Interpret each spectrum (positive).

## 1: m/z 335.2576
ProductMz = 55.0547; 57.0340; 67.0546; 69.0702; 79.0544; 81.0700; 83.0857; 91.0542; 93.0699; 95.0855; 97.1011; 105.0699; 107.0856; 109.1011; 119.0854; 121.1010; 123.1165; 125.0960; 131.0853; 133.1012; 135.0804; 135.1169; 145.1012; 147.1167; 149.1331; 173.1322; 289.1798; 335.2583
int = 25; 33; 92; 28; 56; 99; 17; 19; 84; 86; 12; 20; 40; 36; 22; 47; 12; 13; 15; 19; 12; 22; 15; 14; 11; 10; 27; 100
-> A weak lead: MG 18:3, C21H36O4, [M+H-H2O]+. Observed at 6.4 min.

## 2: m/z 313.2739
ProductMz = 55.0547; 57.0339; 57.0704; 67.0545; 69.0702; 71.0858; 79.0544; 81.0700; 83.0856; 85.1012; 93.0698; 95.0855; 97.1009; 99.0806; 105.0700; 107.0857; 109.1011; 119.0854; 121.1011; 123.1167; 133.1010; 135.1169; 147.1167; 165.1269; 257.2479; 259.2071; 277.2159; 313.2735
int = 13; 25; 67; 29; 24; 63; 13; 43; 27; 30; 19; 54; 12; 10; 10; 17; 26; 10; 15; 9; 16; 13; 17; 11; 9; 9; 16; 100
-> Likely the lipid MG 16:0 (C19H38O4, [M+H-H2O]+). Observed at 6.4 min.

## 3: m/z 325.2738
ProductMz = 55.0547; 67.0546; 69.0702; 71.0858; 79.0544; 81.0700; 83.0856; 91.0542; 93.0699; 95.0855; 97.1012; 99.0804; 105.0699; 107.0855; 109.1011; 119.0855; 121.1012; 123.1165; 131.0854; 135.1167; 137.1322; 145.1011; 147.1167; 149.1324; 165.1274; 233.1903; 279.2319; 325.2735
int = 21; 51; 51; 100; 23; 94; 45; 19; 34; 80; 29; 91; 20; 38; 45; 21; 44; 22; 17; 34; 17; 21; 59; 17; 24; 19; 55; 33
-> Precursor loses C2H6O to 279.2319. Likely formula C20H36O3 ([M+H]+, ion C20H37O3+). Observed at 6.4 min.

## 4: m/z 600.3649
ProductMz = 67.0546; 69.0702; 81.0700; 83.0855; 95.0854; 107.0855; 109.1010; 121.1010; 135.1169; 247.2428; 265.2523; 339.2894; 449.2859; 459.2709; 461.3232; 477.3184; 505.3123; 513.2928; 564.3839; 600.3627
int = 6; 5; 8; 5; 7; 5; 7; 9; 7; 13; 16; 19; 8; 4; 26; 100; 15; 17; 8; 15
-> Low-mass fragments fit 109.1010 C8H13+, 95.0854 C7H11+, 81.0700 C6H9+. Observed at 6.4 min.

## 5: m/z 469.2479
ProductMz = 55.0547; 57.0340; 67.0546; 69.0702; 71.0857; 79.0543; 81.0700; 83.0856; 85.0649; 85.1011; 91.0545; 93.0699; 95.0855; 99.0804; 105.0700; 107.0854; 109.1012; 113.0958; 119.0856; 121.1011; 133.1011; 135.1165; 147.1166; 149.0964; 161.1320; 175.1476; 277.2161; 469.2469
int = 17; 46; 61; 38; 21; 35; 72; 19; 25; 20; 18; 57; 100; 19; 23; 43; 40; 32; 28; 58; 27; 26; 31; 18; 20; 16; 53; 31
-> Low-mass fragments fit 95.0855 C7H11+, 81.0700 C6H9+, 67.0546 C5H7+. Tentative formulas, best first: C21H43O7P2+ (score 0.31, explains 100%); C30H33N2O3+ (score 0.11, explains 100%); C22H37N4O5S+ (score 0.08, explains 100%). Observed at 6.5 min.

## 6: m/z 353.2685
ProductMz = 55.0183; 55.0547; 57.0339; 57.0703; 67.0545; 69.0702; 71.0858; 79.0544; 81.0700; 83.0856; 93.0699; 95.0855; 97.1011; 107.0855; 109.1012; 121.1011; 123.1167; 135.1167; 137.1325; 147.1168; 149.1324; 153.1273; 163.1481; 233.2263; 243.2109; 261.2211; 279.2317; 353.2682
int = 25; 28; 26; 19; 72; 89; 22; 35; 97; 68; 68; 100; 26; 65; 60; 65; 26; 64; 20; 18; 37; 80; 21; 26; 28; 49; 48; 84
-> A weak lead: MG 18:2;O, C21H38O5, [M+H-H2O]+. Observed at 6.5 min.

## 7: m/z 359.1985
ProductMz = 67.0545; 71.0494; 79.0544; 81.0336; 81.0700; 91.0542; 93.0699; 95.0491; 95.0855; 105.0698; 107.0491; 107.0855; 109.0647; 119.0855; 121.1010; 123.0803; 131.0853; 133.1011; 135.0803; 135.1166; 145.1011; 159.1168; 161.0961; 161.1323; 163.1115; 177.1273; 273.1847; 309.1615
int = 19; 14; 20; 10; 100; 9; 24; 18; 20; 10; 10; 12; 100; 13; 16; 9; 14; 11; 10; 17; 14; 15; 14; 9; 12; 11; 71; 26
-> Best ion formula, uncertain: C20H32KO3+. Another ion of the same compound would help confirm this. Observed at 6.5 min.

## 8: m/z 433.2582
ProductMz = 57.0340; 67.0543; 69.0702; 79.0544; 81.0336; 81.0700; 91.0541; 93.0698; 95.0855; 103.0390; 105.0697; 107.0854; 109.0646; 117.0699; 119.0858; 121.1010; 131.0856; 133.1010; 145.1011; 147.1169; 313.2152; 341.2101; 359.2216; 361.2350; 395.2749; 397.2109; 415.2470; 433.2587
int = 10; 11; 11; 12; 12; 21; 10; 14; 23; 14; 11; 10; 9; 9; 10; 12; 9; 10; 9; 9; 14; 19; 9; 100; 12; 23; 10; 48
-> Best ion formula, uncertain: C25H37O6+. Observed at 6.5 min.

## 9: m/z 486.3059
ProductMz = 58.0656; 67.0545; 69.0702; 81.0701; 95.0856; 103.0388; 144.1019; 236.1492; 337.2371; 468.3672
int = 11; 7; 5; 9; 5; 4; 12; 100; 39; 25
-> Low-mass fragments fit 144.1019 C7H14NO2+, 81.0701 C6H9+, 58.0656 C3H8N+. Tentative formulas, best first: C25H44NO8+ (score 0.74, explains 91%). Observed at 6.5 min.

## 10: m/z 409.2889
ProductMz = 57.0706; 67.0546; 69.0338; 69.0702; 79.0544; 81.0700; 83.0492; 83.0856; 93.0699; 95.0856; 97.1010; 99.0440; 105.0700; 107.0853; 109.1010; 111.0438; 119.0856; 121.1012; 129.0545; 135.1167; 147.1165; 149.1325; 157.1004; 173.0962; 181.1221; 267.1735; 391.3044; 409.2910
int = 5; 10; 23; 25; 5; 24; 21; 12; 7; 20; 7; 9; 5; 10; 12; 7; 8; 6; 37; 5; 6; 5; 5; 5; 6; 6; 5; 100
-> Low-mass fragments fit 129.0545 C6H9O3+, 81.0700 C6H9+, 69.0702 C5H9+. Observed at 6.6 min.

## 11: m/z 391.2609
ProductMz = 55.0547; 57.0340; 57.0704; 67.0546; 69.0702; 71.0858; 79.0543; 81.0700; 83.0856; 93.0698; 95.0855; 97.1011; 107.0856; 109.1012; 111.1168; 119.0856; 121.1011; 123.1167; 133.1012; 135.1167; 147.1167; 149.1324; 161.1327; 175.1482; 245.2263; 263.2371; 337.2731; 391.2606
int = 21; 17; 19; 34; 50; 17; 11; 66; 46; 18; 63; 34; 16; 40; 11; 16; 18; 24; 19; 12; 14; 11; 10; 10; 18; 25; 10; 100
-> Best ion formula, uncertain: C22H40KO3+. Another ion of the same compound would help confirm this. Observed at 6.6 min.

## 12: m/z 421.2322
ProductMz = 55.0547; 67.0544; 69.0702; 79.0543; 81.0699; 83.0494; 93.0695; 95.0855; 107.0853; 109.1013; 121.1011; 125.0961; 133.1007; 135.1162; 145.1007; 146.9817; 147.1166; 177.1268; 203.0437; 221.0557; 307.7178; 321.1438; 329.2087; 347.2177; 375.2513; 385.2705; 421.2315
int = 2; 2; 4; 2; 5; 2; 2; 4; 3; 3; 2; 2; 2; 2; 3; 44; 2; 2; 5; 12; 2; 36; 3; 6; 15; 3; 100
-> Likely Tri(butoxyethyl)phosphate, CCCCOCCOP(=O)(OCCOCCCC)OCCOCCCC (C18H39O7P, [M+Na]+). Observed at 6.6 min.
Chance of each structure for C18H39O7P [M+Na]+: 0.80 Tri(butoxyethyl)phosphate, CCCCOCCOP(=O)(OCCOCCCC)OCCOCCCC; 0.05 tris[2-(2-methylpropoxy)ethyl] phosphate, CC(C)COCCOP(=O)(OCCOCC(C)C)OCCOCC(C)C; 0.15 something else

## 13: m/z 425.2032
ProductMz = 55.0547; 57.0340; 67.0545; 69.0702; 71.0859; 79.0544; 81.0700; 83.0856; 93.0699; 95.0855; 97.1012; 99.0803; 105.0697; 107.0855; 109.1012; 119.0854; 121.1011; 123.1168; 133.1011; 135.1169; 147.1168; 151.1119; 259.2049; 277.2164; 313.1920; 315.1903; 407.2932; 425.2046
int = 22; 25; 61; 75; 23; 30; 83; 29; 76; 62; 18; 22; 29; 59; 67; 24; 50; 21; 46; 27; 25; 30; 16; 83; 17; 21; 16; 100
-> Low-mass fragments fit 93.0699 C7H9+, 81.0700 C6H9+, 69.0702 C5H9+. Tentative formulas, best first: C19H29N4O7+ (score 0.36, explains 100%). Observed at 6.6 min.

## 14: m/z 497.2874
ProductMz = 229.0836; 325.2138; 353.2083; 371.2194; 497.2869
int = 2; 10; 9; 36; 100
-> Likely formula C28H42O6 ([M+Na]+, ion C28H42NaO6+). Observed at 6.7 min.

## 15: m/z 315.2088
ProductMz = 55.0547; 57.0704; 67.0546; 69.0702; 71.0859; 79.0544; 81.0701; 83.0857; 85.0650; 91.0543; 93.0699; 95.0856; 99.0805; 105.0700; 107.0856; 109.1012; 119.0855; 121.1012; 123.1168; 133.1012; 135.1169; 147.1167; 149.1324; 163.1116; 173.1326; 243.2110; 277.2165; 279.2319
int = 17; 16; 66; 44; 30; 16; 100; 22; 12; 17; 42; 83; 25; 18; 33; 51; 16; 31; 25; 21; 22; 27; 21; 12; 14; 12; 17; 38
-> Best ion formula, uncertain: C22H28Na+. Another ion of the same compound would help confirm this. Observed at 6.7 min.

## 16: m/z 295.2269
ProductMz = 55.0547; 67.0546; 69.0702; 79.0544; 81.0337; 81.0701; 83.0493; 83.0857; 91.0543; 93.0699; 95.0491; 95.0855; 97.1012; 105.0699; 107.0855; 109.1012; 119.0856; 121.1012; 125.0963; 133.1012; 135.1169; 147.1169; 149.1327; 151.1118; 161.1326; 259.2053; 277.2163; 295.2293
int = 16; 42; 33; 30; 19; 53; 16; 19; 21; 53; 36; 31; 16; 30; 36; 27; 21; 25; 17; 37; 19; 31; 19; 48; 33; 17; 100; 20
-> Precursor loses H2O to 277.2163, 2 H2O to 259.2053. Likely formula C18H30O3 ([M+H]+, ion C18H31O3+). Likely class: Fatty Acyls. Observed at 6.7 min.

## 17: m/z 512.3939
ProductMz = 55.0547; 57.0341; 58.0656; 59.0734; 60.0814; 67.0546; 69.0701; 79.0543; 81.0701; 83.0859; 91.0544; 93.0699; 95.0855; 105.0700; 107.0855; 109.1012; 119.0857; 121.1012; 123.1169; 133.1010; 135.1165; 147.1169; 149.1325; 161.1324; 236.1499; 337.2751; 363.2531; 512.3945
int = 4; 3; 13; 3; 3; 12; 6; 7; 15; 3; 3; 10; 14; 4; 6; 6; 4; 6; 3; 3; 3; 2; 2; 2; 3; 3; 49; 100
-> Likely formula C29H53NO6 ([M+H]+, ion C29H54NO6+). This scan alone may not settle the call. Observed at 6.7 min.
Chance of each structure for C29H53NO6 [M+H]+: 0.11 CCCCCCCCCCCCCC(=O)OCCN1C(C)(C)CC(OC(=O)CCC(=O)O)CC1(C)C (in silico); 0.89 something else

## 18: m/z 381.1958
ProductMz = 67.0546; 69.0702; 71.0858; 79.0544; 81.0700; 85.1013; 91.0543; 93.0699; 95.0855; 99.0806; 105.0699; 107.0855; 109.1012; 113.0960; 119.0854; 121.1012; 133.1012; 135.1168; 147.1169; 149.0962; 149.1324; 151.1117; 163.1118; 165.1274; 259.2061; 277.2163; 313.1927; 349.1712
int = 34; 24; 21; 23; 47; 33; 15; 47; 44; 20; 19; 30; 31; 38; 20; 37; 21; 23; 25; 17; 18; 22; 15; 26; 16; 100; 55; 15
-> Low-mass fragments fit 95.0855 C7H11+, 93.0699 C7H9+, 81.0700 C6H9+. Observed at 6.7 min.

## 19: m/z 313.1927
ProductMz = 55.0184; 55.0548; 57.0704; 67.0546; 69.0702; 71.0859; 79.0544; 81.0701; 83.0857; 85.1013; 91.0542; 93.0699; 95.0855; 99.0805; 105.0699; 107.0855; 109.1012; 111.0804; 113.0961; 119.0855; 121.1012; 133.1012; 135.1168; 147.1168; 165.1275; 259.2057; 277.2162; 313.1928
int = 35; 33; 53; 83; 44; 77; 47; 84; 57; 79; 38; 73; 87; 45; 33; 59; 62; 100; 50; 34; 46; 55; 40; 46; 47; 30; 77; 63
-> Best ion formula, uncertain: C22H26Na+. Another ion of the same compound would help confirm this. Observed at 6.7 min.

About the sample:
Source given for the study: environmental samples
MS platform: Q Exactive
Study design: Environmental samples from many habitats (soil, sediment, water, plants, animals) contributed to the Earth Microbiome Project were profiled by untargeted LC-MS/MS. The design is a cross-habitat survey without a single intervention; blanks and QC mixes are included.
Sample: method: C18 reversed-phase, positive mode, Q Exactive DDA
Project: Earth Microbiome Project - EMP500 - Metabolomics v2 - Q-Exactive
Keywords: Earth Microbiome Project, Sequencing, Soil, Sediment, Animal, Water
